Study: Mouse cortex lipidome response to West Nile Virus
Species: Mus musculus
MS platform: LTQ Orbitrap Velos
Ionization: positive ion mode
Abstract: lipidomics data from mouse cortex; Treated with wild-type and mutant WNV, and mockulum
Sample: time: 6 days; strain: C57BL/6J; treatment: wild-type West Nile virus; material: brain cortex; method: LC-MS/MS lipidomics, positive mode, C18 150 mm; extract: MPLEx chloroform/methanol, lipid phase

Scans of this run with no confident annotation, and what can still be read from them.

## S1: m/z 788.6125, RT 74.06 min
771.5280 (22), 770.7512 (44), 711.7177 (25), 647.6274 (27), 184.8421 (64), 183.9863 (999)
Ion formula probably C44H87NO8P+.

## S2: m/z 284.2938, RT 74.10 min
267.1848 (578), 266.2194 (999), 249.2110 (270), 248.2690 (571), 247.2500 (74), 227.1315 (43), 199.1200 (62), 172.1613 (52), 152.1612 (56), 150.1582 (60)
Ion formula probably C18H38NO+. Much of the strong signal is not assigned to this ion.

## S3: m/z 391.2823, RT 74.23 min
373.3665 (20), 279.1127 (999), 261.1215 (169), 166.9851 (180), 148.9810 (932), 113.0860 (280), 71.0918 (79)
Ion formula probably C24H39O4+. A better scan would help confirm this. Much of the strong signal is not assigned to this ion.

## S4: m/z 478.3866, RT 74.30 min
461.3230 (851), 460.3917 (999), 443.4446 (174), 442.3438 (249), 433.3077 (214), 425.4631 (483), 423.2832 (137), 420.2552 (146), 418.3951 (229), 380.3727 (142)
Ion formula probably C29H52NO4+. A better scan would help confirm this.

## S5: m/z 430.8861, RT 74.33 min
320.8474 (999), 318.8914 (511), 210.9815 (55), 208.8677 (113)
Likely inorganic or metal-containing ion. A better scan would help confirm this. Estimated probability 0.78.

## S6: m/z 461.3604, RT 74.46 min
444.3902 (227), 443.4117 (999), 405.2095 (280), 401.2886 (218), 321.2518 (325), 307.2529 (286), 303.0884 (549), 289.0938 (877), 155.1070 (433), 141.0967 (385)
Composition C29H49O4+; not identified further. A better scan would help confirm this. Much of the strong signal is not assigned to this ion.

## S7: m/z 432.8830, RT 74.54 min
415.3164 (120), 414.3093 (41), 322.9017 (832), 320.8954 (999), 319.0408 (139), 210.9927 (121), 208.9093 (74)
Likely inorganic or metal-containing ion. A better scan would help confirm this. Estimated probability 0.78.

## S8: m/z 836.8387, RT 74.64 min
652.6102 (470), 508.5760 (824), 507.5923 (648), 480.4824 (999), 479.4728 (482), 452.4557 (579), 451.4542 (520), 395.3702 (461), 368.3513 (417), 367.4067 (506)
Ion formula probably C54H110NO4+. A better scan would help confirm this.

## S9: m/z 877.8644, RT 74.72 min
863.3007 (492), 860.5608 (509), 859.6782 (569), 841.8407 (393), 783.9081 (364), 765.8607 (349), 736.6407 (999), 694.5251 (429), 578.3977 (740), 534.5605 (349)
Ion formula probably C56H113N2O4+. Another ion of the same compound would help confirm this.

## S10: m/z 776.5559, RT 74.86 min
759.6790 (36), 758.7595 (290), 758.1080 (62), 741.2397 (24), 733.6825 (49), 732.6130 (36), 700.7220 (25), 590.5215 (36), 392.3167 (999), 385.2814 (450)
A weak lead: PE 40:5, C45H80NO8P, [M+H-H2O]+. Estimated probability 0.58.

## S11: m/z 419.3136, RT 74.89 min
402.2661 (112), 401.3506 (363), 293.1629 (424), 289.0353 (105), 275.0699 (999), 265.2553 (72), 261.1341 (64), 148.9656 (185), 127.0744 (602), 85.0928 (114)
Ion formula probably C26H43O4+. Much of the strong signal is not assigned to this ion.

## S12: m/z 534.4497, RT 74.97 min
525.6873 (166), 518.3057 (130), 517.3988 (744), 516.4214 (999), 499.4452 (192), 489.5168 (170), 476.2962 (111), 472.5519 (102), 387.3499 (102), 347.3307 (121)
Ion formula probably C33H60NO4+. A better scan would help confirm this.

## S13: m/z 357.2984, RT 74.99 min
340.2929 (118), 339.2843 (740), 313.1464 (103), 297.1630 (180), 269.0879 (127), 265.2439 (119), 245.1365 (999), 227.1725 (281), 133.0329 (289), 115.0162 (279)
Ion formula probably C21H41O4+. Much of the strong signal is not assigned to this ion.

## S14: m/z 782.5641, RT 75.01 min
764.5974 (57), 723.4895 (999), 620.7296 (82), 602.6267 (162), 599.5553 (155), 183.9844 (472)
Ion formula probably C44H81NO8P+. A better scan would help confirm this.

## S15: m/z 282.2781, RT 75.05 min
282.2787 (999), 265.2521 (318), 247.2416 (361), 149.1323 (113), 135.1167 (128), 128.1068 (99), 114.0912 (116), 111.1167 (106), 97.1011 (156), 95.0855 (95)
Neutral losses: NH3 to 265.2521, H2O + NH3 to 247.2416. A weak lead: FA 18:1 amide, C18H35NO, [M+H]+. Estimated probability 0.50.
